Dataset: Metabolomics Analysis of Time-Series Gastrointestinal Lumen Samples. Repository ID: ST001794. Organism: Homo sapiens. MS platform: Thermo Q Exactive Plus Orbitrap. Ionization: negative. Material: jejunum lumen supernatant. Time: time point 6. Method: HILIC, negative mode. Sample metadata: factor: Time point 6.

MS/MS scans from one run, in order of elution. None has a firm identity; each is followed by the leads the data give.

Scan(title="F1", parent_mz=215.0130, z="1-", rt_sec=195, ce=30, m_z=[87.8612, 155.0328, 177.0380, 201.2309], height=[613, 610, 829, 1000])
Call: Tentative composition C6H10ClO6-. The selected precursor is its M+2 isotope peak.

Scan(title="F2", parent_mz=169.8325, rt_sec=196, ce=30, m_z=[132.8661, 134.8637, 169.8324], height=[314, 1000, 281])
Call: Likely inorganic or metal-containing ion. A better scan would help confirm this. Confidence 0.78.

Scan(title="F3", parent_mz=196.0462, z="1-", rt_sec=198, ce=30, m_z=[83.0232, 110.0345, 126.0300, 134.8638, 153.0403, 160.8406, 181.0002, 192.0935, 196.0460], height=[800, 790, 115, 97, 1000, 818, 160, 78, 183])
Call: Neutral losses: HNCO to 153.0403. Fragments with one fitting formula: 83.0232 C3H3N2O-.

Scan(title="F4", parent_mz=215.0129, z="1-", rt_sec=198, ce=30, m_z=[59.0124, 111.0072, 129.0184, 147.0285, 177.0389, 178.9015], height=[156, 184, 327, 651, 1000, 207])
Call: Tentative composition C6H10ClO6-. The selected precursor is its M+2 isotope peak. Confidence 0.69.

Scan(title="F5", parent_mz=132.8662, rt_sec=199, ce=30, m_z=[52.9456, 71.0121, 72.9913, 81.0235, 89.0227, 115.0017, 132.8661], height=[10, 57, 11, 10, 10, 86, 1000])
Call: Unassigned.

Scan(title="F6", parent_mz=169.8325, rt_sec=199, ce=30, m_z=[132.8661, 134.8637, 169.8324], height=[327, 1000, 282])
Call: Likely inorganic or metal-containing ion. A better scan would help confirm this. Confidence 0.78.

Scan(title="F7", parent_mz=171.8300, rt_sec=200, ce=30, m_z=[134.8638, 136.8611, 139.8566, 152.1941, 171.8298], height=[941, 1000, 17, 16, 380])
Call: Likely inorganic or metal-containing ion. Confidence 0.65.

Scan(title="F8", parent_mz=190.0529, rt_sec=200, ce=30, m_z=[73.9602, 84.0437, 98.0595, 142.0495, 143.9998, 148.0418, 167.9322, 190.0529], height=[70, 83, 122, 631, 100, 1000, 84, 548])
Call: Neutral losses: C2H2O to 148.0418, CH4S to 142.0495. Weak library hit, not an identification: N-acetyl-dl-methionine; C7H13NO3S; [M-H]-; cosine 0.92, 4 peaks.

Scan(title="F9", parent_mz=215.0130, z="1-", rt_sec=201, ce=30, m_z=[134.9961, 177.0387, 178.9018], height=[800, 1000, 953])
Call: Tentative composition C6H10ClO6-. The selected precursor is its M+2 isotope peak.

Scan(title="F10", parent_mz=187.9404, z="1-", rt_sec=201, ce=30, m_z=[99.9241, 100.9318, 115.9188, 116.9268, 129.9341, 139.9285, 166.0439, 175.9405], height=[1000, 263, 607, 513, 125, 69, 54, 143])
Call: Likely inorganic or metal-containing ion. Confidence 0.80.

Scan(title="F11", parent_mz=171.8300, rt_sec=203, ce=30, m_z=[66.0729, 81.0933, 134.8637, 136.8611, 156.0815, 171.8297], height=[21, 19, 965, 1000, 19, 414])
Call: Likely inorganic or metal-containing ion. Confidence 0.65.

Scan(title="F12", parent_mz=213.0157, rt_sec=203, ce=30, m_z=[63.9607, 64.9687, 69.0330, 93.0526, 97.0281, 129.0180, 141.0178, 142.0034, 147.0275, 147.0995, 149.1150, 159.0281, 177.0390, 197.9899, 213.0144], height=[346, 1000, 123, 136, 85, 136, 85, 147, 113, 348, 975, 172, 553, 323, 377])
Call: The ion is C6H10ClO6-.

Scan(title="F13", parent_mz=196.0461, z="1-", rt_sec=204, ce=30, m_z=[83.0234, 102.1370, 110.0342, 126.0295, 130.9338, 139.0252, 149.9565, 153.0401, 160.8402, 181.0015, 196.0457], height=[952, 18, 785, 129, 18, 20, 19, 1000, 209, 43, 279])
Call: Neutral losses: HNCO to 153.0401. Ranked ion formulas (unconfirmed): C6H6N5O3- (score 0.88, explains 76%). The first would be C6H7N5O3 as [M-H]-. Under C6H6N5O3-: fragment formulas: 153.0401 C5H5N4O2-, 126.0295 C4H4N3O2-, 110.0342 C4H4N3O-, 83.0234 C3H3N2O-.

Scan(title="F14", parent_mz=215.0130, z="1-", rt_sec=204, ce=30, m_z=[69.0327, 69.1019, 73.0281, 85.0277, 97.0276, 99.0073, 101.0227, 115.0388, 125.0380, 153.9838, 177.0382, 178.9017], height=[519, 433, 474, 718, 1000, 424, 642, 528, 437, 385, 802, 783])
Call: Tentative composition C6H10ClO6-. The selected precursor is its M+2 isotope peak. Confidence 0.90.

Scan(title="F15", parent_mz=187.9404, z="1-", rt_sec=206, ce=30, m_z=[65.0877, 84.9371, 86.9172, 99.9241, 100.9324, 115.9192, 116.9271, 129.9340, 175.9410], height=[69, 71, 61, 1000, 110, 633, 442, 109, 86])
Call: Likely inorganic or metal-containing ion. Confidence 0.80.

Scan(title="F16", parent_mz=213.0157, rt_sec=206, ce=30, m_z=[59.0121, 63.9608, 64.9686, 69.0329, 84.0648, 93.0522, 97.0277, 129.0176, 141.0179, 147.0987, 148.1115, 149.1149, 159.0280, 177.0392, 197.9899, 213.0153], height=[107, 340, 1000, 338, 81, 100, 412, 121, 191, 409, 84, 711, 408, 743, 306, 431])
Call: The ion is C6H10ClO6-. Confidence 0.94.
Peaks: 59.0121 C2H3O2- | 69.0329 C4H5O- | 97.0277 C5H5O2- | 129.0176 C5H5O4- loss of CH5ClO2 | 141.0179 C6H5O4- loss of H5ClO2 | 159.0280 C6H7O5- loss of H3ClO | 177.0392 C6H9O6- loss of HCl | 213.0153 precursor
Candidates, with the chance of each: 8% Glucono-1,5-lactone, O=C1OC(CO)C(O)C(O)C1O as [M+Cl]- | 7% 1-chlorocyclohexane-1,2,3,4,5,6-hexol, OC1C(O)C(O)C(O)(Cl)C(O)C1O as [M-H]- | 4% myo-inosose-5, O=C1C(O)C(O)C(O)C(O)C1O as [M+Cl]- | 81% something else

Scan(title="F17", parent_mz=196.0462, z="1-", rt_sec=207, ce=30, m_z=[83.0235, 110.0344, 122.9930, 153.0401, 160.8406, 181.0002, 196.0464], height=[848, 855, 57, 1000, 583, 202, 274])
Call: Neutral losses: HNCO to 153.0401. Ranked ion formulas (unconfirmed): C6H6N5O3- (score 0.86, explains 66%). The first would be C6H7N5O3 as [M-H]-. Under C6H6N5O3-: peaks explained: 153.0401 C5H5N4O2-, 110.0344 C4H4N3O-, 83.0235 C3H3N2O-.

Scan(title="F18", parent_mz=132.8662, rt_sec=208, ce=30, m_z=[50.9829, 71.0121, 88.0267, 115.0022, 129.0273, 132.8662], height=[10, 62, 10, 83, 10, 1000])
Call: Not annotated.

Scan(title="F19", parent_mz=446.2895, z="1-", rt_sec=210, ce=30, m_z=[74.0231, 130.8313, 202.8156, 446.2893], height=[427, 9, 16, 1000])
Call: C26H40NO5-; most likely C26H41NO5 as [M-H]-. No structure assigned. A better scan would help confirm this. Confidence 0.82.
Peaks: 74.0231 C2H4NO2- | 446.2893 precursor

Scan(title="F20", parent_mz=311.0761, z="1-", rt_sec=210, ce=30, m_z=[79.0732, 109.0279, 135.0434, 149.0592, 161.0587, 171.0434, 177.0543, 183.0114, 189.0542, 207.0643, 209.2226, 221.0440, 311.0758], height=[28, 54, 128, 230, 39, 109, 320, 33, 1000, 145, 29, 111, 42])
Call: C14H15O8-; most likely C14H16O8 as [M-H]-. No structure assigned. Confidence 0.76.
Peaks: 109.0279 C6H5O2- | 135.0434 C8H7O2- | 149.0592 C9H9O2- | 171.0434 C11H7O2- | 177.0543 C10H9O3- | 189.0542 C11H9O3- | 207.0643 C11H11O4- | 221.0440 C11H9O5- loss of C3H6O3 | 311.0758 precursor

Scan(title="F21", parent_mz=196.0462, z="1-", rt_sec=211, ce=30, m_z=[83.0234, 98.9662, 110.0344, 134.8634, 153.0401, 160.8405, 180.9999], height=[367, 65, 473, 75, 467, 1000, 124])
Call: Neutral losses: HNCO to 153.0401. Fragments with one fitting formula: 83.0234 C3H3N2O-.

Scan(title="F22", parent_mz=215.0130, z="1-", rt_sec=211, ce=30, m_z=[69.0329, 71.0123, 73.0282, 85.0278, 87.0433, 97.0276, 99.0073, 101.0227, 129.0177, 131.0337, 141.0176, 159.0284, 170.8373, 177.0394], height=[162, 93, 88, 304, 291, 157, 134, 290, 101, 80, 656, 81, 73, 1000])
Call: Tentative composition C6H10ClO6-. The selected precursor is its M+2 isotope peak. Confidence 0.85.
